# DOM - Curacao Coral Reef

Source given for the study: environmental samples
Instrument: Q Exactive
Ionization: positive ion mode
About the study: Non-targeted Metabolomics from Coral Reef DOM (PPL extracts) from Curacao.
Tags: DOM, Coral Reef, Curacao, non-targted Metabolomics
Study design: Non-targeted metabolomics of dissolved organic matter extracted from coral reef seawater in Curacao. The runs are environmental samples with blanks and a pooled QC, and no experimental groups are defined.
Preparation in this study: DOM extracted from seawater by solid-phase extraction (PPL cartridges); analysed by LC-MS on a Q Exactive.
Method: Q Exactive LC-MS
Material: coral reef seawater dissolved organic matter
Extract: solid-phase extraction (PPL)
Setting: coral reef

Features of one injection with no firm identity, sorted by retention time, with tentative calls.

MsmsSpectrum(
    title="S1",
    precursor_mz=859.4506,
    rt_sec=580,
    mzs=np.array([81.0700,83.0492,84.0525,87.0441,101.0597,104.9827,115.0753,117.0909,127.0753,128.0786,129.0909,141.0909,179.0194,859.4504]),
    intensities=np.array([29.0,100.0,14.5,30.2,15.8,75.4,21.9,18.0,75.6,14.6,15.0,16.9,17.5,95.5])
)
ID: Low-mass fragments fit 141.0909 C8H13O2+, 129.0909 C7H13O2+, 127.0753 C7H11O2+, 117.0909 C6H13O2+, 115.0753 C6H11O2+, 101.0597 C5H9O2+, 87.0441 C4H7O2+, 83.0492 C5H7O+, 81.0700 C6H9+. No confident formula. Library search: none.

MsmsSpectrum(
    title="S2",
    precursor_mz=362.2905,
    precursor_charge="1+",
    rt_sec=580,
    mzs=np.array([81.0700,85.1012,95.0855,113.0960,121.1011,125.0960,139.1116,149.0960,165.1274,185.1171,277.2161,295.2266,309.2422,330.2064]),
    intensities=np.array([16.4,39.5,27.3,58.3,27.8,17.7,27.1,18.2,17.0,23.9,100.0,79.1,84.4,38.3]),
    ann=["C6H9+","C6H13+","C7H11+","C7H13O+","C9H13+","C8H13O+","C9H15O+","C10H13O+","C11H17O+","C10H17O3+","C18H29O2+ (CH11NO3 lost)","C18H31O3+ (CH9NO2 lost)","C19H33O3+ (2 H2O + NH3 lost)",""]
)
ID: A weak lead: FA 18:1;O3 methyl ester, C19H36O5, [M+NH4]+.

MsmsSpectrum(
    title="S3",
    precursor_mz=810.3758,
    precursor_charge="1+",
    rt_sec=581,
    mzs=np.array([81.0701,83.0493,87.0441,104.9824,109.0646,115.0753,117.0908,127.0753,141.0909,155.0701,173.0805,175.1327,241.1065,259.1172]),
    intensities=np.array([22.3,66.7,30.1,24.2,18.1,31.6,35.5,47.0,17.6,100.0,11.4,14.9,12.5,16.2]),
    ann=["C6H9+","C5H7O+","C4H7O2+","C2HO5+","C7H9O+","C6H11O2+","C6H13O2+","C7H11O2+","C8H13O2+","C8H11O3+","C8H13O4+","C9H19O3+","C12H17O5+","C12H19O6+"]
)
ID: [M+NH4]+ of C36H56O19, probably CC(O)CC(=O)OC(C)CC(=O)OC(C)CC(=O)OC(C)CC(=O)OC(C)CC(=O)OC(C)CC(=O)OC(C)CC(=O)OC(C)CC(=O)OC(C)CC(=O)O. This scan alone may not settle the call.
Candidates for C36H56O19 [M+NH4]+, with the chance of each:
  CC(O)CC(=O)OC(C)CC(=O)OC(C)CC(=O)OC(C)CC(=O)OC(C)CC(=O)OC(C)CC(=O)OC(C)CC(=O)OC(C)CC(=O)OC(C)CC(=O)O: 0.71
  none of these: 0.29
